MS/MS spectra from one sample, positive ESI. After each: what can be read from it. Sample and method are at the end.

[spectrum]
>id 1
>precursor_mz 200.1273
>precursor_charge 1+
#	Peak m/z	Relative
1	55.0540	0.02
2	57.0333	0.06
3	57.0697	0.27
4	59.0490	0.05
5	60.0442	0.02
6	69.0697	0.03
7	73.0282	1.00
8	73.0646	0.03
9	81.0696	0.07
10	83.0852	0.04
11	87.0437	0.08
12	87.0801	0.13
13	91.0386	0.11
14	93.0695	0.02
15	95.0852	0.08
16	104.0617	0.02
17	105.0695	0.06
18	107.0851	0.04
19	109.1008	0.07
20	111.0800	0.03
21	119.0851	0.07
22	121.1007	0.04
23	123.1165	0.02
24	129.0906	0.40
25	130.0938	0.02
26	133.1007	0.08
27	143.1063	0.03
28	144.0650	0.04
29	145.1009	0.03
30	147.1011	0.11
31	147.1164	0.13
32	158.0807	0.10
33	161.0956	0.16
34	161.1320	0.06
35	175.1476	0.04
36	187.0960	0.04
Likely formula C10H17NO3 ([M+H]+, ion C10H18NO3+). Estimated probability 0.83. It comes off at 2078 s.
Annotated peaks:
  158.0807 C7H12NO3+ (loss of C3H6)
  147.1011 C7H15O3+ (loss of C3H3N)
  144.0650 C6H10NO3+ (loss of C4H8)
  129.0906 C7H13O2+ (loss of C3H5NO)
  119.0851 C9H11+ (loss of CH7NO3)
  109.1008 C8H13+ (loss of C2H5NO3)
  107.0851 C8H11+ (loss of C2H7NO3)
  105.0695 C8H9+ (loss of C2H9NO3)
  95.0852 C7H11+ (loss of C3H7NO3)
  91.0386 C3H7O3+ (loss of C7H11N)
  87.0801 C5H11O+ (loss of C5H7NO2)
  87.0437 C4H7O2+ (loss of C6H11NO)
  83.0852 C6H11+ (loss of C4H7NO3)
  81.0696 C6H9+ (loss of C4H9NO3)
  73.0282 C3H5O2+ (loss of C7H13NO)
  59.0490 C3H7O+ (loss of C7H11NO2)
  57.0697 C4H9+ (loss of C6H9NO3)
  57.0333 C3H5O+ (loss of C7H13NO2)

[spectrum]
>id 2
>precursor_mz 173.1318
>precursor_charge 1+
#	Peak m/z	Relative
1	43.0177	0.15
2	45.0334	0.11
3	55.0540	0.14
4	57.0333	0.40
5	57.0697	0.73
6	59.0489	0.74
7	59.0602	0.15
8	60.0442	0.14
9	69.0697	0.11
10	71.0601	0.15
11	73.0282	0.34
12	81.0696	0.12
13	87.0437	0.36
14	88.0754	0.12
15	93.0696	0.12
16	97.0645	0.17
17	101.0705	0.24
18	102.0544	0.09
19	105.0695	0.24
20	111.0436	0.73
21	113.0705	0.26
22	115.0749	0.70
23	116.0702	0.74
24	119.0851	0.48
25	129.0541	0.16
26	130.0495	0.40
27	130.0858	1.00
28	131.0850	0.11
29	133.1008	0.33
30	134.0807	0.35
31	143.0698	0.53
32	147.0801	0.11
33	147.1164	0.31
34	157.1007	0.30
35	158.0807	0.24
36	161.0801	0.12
The ion is C13H17+. Another ion of the same compound would help confirm this. Some main peaks are unassigned, so the spectrum may be mixed. It comes off at 2080 s.

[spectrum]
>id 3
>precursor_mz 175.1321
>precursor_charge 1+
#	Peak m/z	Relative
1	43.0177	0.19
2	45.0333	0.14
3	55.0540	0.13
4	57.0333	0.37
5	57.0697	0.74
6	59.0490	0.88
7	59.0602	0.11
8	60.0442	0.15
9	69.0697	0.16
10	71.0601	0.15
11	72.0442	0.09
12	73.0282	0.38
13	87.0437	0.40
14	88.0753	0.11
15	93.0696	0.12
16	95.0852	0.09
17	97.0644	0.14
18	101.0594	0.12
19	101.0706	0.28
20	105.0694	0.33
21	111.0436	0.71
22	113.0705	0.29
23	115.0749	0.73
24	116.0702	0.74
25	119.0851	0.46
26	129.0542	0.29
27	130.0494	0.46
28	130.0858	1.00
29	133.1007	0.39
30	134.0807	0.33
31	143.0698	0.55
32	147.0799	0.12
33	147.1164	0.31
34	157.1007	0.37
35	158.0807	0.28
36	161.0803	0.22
Likely formula C9H18O3 ([M+H]+, ion C9H19O3+). It comes off at 2080 s.

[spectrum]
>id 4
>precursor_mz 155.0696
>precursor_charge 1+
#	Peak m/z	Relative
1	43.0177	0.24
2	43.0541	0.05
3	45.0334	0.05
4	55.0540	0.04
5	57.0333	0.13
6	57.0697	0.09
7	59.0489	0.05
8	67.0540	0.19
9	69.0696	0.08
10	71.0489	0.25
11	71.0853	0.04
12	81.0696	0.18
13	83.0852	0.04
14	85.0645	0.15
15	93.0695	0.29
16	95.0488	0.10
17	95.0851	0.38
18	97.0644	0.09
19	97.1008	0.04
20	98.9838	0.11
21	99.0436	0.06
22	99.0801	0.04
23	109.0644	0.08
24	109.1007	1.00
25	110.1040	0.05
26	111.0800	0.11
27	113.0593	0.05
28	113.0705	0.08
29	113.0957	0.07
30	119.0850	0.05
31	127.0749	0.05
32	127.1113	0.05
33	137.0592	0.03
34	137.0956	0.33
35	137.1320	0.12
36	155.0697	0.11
Likely formula C8H10O3 ([M+H]+, ion C8H11O3+). Estimated probability 0.73. It comes off at 2080 s.
Annotated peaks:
  155.0697 C8H11O3+ (precursor)
  127.0749 C7H11O2+ (loss of CO)
  113.0593 C6H9O2+ (loss of C2H2O)
  111.0800 C7H11O+ (loss of CO2)
  109.0644 C7H9O+ (loss of CH2O2)
  99.0801 C6H11O+ (loss of C2O2)
  99.0436 C5H7O2+ (loss of C3H4O)
  97.0644 C6H9O+ (loss of C2H2O2)
  95.0488 C6H7O+ (loss of C2H4O2)
  93.0695 C7H9+ (loss of CH2O3)
  85.0645 C5H9O+ (loss of C3H2O2)
  81.0696 C6H9+ (loss of C2H2O3)
  71.0489 C4H7O+ (loss of C4H4O2)
  69.0696 C5H9+ (loss of C3H2O3)
  67.0540 C5H7+ (loss of C3H4O3)
  59.0489 C3H7O+ (loss of C5H4O2)
  57.0697 C4H9+ (loss of C4H2O3)
  57.0333 C3H5O+ (loss of C5H6O2)
  55.0540 C4H7+ (loss of C4H4O3)
  45.0334 C2H5O+ (loss of C6H6O2)
  43.0541 C3H7+ (loss of C5H4O3)
  43.0177 C2H3O+ (loss of C6H8O2)

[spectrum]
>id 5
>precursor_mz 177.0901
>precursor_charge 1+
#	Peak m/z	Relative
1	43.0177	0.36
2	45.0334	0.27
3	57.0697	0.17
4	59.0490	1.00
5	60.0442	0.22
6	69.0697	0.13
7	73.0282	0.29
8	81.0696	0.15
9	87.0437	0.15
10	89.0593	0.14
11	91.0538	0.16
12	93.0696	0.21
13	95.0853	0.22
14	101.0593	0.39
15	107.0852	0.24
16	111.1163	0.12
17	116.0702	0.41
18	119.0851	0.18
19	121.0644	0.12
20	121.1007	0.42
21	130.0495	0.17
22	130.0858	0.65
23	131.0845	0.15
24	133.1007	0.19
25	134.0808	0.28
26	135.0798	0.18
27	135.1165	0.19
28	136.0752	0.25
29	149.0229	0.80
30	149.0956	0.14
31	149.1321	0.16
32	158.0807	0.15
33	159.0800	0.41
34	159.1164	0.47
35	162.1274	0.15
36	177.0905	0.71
Likely formula C11H12O2 ([M+H]+, ion C11H13O2+). Estimated probability 0.78. It comes off at 2080 s.
Annotated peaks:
  177.0905 C11H13O2+ (precursor)
  159.0800 C11H11O+ (loss of H2O)
  149.0956 C10H13O+ (loss of CO)
  135.0798 C9H11O+ (loss of C2H2O)
  131.0845 C10H11+ (loss of CH2O2)
  121.1007 C9H13+ (loss of C2O2)
  121.0644 C8H9O+ (loss of C3H4O)
  119.0851 C9H11+ (loss of C2H2O2)
  107.0852 C8H11+ (loss of C3H2O2)
  101.0593 C5H9O2+ (loss of C6H4)
  95.0853 C7H11+ (loss of C4H2O2)
  93.0696 C7H9+ (loss of C4H4O2)
  91.0538 C7H7+ (loss of C4H6O2)
  87.0437 C4H7O2+ (loss of C7H6)
  81.0696 C6H9+ (loss of C5H4O2)
  73.0282 C3H5O2+ (loss of C8H8)
  69.0697 C5H9+ (loss of C6H4O2)
  59.0490 C3H7O+ (loss of C8H6O)
  57.0697 C4H9+ (loss of C7H4O2)
  45.0334 C2H5O+ (loss of C9H8O)
  43.0177 C2H3O+ (loss of C9H10O)

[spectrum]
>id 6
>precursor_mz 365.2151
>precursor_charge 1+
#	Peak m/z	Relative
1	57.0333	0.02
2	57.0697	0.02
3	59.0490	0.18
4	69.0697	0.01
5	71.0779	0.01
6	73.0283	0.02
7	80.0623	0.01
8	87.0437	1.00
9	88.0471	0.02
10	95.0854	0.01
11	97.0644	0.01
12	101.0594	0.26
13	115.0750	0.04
Best ion formula, uncertain: C17H33O8+. Another ion of the same compound would help confirm this. Estimated probability 0.87. It comes off at 2080 s.
Annotated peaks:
  101.0594 C5H9O2+
  87.0437 C4H7O2+
  59.0490 C3H7O+

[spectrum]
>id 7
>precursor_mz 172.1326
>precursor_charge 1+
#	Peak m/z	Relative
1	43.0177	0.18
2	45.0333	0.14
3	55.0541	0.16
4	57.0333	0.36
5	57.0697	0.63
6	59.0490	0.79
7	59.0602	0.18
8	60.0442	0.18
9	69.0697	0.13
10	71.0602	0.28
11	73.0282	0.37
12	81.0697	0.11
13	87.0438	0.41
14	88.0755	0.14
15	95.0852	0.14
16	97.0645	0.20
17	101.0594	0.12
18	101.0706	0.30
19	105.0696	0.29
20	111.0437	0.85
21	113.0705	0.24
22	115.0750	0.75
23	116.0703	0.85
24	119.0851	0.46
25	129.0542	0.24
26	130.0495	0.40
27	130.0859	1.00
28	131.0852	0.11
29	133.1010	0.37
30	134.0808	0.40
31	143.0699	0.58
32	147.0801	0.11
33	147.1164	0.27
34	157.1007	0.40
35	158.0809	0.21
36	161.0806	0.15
The ion is C9H18NO2+. This scan alone may not settle the call. Estimated probability 0.98. It comes off at 2081 s.
Annotated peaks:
  119.0851 C9H11+ (loss of 2 H2O + NH3)
  115.0750 C6H11O2+ (loss of C3H7N)
  105.0696 C8H9+ (loss of CH9NO2)
  101.0594 C5H9O2+ (loss of C4H9N)
  97.0645 C6H9O+ (loss of C3H9NO)
  95.0852 C7H11+ (loss of C2H7NO2)
  87.0438 C4H7O2+ (loss of C5H11N)
  81.0697 C6H9+ (loss of C3H9NO2)
  73.0282 C3H5O2+ (loss of C6H13N)
  69.0697 C5H9+ (loss of C4H9NO2)
  59.0490 C3H7O+ (loss of C6H11NO)
  57.0697 C4H9+ (loss of C5H9NO2)
  57.0333 C3H5O+ (loss of C6H13NO)
  55.0541 C4H7+ (loss of C5H11NO2)
  45.0333 C2H5O+ (loss of C7H13NO)
  43.0177 C2H3O+ (loss of C7H15NO)

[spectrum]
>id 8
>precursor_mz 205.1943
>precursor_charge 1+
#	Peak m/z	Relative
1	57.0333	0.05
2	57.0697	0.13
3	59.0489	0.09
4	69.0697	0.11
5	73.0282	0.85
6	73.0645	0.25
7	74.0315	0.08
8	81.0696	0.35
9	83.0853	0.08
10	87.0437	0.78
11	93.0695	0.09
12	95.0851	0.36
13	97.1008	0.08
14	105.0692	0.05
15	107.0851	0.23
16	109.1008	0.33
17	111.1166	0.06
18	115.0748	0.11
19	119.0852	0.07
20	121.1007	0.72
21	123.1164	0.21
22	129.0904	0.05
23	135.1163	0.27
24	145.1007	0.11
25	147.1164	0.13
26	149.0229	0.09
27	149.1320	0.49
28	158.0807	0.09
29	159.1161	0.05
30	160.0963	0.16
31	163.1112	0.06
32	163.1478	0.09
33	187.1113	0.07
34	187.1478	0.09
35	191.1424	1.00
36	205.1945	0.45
The ion is C15H25+. Estimated probability 1.00. It comes off at 2083 s.
Annotated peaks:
  205.1945 C15H25+ (precursor)
  163.1478 C12H19+ (loss of C3H6)
  149.1320 C11H17+ (loss of C4H8)
  147.1164 C11H15+ (loss of C4H10)
  135.1163 C10H15+ (loss of C5H10)
  123.1164 C9H15+ (loss of C6H10)
  121.1007 C9H13+ (loss of C6H12)
  119.0852 C9H11+ (loss of C6H14)
  111.1166 C8H15+ (loss of C7H10)
  109.1008 C8H13+ (loss of C7H12)
  107.0851 C8H11+ (loss of C7H14)
  105.0692 C8H9+ (loss of C7H16)
  97.1008 C7H13+ (loss of C8H12)
  95.0851 C7H11+ (loss of C8H14)
  93.0695 C7H9+ (loss of C8H16)
  83.0853 C6H11+ (loss of C9H14)
  81.0696 C6H9+ (loss of C9H16)
  69.0697 C5H9+ (loss of C10H16)
  57.0697 C4H9+ (loss of C11H16)

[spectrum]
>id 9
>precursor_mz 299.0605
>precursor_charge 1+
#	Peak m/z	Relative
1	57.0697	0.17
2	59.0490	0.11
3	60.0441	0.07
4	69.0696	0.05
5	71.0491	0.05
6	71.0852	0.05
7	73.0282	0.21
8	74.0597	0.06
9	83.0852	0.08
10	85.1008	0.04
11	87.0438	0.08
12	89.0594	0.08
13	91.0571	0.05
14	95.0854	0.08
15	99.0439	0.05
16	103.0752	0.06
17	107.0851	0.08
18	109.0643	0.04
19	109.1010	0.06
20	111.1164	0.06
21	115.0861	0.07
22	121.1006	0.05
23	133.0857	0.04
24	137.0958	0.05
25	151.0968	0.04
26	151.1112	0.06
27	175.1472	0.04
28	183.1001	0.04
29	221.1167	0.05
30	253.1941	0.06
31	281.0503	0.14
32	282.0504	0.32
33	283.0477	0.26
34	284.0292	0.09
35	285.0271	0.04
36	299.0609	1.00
Mass differences fit H2O to 281.0503. By mass alone: 99.0439 C5H7O2+, 95.0854 C7H11+, 89.0594 C4H9O2+, 87.0438 C4H7O2+, 85.1008 C6H13+, 83.0852 C6H11+, 74.0597 C3H8NO+, 73.0282 C3H5O2+, 71.0852 C5H11+, 71.0491 C4H7O+, 69.0696 C5H9+, 60.0441 C2H6NO+, 59.0490 C3H7O+, 57.0697 C4H9+. It comes off at 2083 s.

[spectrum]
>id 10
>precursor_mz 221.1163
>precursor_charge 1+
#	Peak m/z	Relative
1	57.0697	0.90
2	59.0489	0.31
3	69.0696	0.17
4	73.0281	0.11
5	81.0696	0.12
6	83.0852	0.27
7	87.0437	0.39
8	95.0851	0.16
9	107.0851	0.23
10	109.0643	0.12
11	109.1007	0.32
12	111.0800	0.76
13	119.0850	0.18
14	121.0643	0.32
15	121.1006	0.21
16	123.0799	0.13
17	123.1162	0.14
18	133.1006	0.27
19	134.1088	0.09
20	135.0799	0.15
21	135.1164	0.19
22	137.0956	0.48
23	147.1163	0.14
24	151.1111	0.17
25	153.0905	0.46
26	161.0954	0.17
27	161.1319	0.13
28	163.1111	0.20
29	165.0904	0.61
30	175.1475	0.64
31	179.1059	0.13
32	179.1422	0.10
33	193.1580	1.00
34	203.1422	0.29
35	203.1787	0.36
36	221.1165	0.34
Likely formula C13H16O3 ([M+H]+, ion C13H17O3+). Estimated probability 0.85. It comes off at 2084 s.
Annotated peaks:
  221.1165 C13H17O3+ (precursor)
  179.1059 C11H15O2+ (loss of C2H2O)
  165.0904 C10H13O2+ (loss of C3H4O)
  163.1111 C11H15O+ (loss of C2H2O2)
  161.0954 C11H13O+ (loss of C2H4O2)
  153.0905 C9H13O2+ (loss of C4H4O)
  151.1111 C10H15O+ (loss of C3H2O2)
  147.1163 C11H15+ (loss of C2H2O3)
  137.0956 C9H13O+ (loss of C4H4O2)
  135.1164 C10H15+ (loss of C3H2O3)
  135.0799 C9H11O+ (loss of C4H6O2)
  123.1162 C9H15+ (loss of C4H2O3)
  123.0799 C8H11O+ (loss of C5H6O2)
  121.1006 C9H13+ (loss of C4H4O3)
  121.0643 C8H9O+ (loss of C5H8O2)
  119.0850 C9H11+ (loss of C4H6O3)
  111.0800 C7H11O+ (loss of C6H6O2)
  109.1007 C8H13+ (loss of C5H4O3)
  109.0643 C7H9O+ (loss of C6H8O2)
  107.0851 C8H11+ (loss of C5H6O3)
  95.0851 C7H11+ (loss of C6H6O3)
  87.0437 C4H7O2+ (loss of C9H10O)
  83.0852 C6H11+ (loss of C7H6O3)
  81.0696 C6H9+ (loss of C7H8O3)
  73.0281 C3H5O2+ (loss of C10H12O)
  69.0696 C5H9+ (loss of C8H8O3)
  59.0489 C3H7O+ (loss of C10H10O2)
  57.0697 C4H9+ (loss of C9H8O3)

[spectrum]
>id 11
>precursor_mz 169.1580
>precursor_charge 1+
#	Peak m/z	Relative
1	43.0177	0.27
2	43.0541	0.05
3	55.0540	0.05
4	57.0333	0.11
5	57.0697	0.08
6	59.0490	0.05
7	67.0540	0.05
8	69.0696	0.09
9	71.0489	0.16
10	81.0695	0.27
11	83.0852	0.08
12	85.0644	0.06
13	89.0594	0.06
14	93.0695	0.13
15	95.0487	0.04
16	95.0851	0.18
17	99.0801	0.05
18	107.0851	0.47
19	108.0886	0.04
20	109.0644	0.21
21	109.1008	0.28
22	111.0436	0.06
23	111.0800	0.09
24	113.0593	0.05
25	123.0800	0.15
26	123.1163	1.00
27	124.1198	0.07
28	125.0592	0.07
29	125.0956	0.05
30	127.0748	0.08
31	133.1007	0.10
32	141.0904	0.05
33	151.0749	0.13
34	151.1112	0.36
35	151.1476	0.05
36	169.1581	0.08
Likely formula C11H20O ([M+H]+, ion C11H21O+). Estimated probability 0.88. It comes off at 2084 s.
Annotated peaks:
  169.1581 C11H21O+ (precursor)
  151.1476 C11H19+ (loss of H2O)
  125.0956 C8H13O+ (loss of C3H8)
  123.1163 C9H15+ (loss of C2H6O)
  111.0800 C7H11O+ (loss of C4H10)
  109.1008 C8H13+ (loss of C3H8O)
  107.0851 C8H11+ (loss of C3H10O)
  99.0801 C6H11O+ (loss of C5H10)
  95.0851 C7H11+ (loss of C4H10O)
  85.0644 C5H9O+ (loss of C6H12)
  83.0852 C6H11+ (loss of C5H10O)
  81.0695 C6H9+ (loss of C5H12O)
  71.0489 C4H7O+ (loss of C7H14)
  69.0696 C5H9+ (loss of C6H12O)
  67.0540 C5H7+ (loss of C6H14O)
  59.0490 C3H7O+ (loss of C8H14)
  57.0697 C4H9+ (loss of C7H12O)
  57.0333 C3H5O+ (loss of C8H16)
  55.0540 C4H7+ (loss of C7H14O)
  43.0541 C3H7+ (loss of C8H14O)
  43.0177 C2H3O+ (loss of C9H18)

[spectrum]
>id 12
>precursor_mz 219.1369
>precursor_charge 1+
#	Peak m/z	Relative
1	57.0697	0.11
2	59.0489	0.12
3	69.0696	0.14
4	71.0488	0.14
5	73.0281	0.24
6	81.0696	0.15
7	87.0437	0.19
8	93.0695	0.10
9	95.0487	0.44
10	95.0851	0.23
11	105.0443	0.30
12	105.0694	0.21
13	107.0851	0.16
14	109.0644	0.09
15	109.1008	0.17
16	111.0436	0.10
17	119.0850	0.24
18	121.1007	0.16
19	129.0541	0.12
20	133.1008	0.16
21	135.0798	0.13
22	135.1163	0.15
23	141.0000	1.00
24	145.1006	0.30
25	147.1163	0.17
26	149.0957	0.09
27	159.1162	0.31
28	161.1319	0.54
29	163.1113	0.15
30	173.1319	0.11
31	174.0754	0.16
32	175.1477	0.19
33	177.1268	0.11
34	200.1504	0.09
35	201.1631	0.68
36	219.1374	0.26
Likely formula C14H18O2 ([M+H]+, ion C14H19O2+). Estimated probability 0.78. It comes off at 2084 s.
Annotated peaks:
  219.1374 C14H19O2+ (precursor)
  177.1268 C12H17O+ (loss of C2H2O)
  175.1477 C13H19+ (loss of CO2)
  173.1319 C13H17+ (loss of CH2O2)
  163.1113 C11H15O+ (loss of C3H4O)
  161.1319 C12H17+ (loss of C2H2O2)
  159.1162 C12H15+ (loss of C2H4O2)
  149.0957 C10H13O+ (loss of C4H6O)
  147.1163 C11H15+ (loss of C3H4O2)
  145.1006 C11H13+ (loss of C3H6O2)
  135.1163 C10H15+ (loss of C4H4O2)
  135.0798 C9H11O+ (loss of C5H8O)
  121.1007 C9H13+ (loss of C5H6O2)
  119.0850 C9H11+ (loss of C5H8O2)
  111.0436 C6H7O2+ (loss of C8H12)
  109.1008 C8H13+ (loss of C6H6O2)
  109.0644 C7H9O+ (loss of C7H10O)
  107.0851 C8H11+ (loss of C6H8O2)
  105.0694 C8H9+ (loss of C6H10O2)
  95.0851 C7H11+ (loss of C7H8O2)
  95.0487 C6H7O+ (loss of C8H12O)
  93.0695 C7H9+ (loss of C7H10O2)
  87.0437 C4H7O2+ (loss of C10H12)
  81.0696 C6H9+ (loss of C8H10O2)
  73.0281 C3H5O2+ (loss of C11H14)
  71.0488 C4H7O+ (loss of C10H12O)
  69.0696 C5H9+ (loss of C9H10O2)
  59.0489 C3H7O+ (loss of C11H12O)
  57.0697 C4H9+ (loss of C10H10O2)

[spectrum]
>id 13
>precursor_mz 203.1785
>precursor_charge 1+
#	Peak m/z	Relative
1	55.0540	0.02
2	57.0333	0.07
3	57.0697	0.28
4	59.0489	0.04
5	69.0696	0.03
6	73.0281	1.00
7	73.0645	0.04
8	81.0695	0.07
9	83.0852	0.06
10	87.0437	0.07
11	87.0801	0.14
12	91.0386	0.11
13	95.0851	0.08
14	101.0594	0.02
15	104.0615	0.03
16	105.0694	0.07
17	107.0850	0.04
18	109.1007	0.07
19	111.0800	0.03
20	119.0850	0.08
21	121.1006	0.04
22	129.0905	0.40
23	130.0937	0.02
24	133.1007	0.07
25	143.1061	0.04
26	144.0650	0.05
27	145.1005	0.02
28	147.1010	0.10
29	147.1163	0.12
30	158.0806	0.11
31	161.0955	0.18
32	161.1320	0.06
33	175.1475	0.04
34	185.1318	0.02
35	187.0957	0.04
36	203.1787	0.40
Best ion formula, uncertain: C15H23+. Some main peaks are unassigned, so the spectrum may be mixed. It comes off at 2085 s.

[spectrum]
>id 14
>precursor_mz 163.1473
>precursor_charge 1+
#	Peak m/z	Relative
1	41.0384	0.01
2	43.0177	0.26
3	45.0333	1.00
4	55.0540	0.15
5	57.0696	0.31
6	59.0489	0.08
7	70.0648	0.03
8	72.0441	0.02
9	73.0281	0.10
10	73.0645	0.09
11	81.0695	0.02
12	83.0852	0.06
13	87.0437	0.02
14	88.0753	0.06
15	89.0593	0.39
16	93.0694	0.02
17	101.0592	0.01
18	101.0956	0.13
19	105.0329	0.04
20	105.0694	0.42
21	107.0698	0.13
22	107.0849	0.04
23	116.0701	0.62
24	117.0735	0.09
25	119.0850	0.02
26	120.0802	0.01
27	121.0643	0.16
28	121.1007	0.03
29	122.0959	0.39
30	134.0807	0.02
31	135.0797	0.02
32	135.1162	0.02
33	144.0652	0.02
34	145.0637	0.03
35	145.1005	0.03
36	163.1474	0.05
Best ion formula, uncertain: C12H19+. Possibly formed in the source. Some main peaks are unassigned, so the spectrum may be mixed. It comes off at 2085 s.

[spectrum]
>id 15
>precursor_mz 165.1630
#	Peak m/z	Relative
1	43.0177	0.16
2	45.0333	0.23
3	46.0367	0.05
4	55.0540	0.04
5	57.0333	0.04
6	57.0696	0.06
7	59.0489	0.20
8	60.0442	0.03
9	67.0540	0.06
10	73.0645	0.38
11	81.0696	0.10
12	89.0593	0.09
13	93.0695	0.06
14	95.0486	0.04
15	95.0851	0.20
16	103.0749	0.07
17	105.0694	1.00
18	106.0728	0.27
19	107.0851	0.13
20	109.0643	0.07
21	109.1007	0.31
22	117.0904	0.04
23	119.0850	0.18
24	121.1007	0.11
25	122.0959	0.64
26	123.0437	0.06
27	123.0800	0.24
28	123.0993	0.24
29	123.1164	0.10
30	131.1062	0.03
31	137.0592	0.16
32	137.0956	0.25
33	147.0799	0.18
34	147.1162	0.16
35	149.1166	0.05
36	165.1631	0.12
Best ion formula, uncertain: C12H21+. Some main peaks are unassigned, so the spectrum may be mixed. It comes off at 2085 s.

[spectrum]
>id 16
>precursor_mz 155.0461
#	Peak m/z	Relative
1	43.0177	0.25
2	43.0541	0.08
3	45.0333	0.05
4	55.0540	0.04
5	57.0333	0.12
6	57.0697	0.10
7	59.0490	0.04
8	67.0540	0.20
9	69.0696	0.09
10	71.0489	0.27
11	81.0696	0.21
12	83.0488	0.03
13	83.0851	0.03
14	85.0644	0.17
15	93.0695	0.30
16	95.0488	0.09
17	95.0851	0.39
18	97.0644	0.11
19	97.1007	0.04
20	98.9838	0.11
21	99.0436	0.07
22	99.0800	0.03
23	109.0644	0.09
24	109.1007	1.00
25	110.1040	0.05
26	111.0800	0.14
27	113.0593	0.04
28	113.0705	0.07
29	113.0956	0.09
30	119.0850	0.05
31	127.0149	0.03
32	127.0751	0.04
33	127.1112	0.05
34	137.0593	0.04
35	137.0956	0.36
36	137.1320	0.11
Best ion formula, uncertain: C4H12O4P+. Possibly formed in the source. Some main peaks are unassigned, so the spectrum may be mixed. It comes off at 2086 s.

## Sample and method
Organism or sample type: Archangium primigenium
Mass spectrometer: Orbitrap Fusion
Method: Orbitrap Fusion
Data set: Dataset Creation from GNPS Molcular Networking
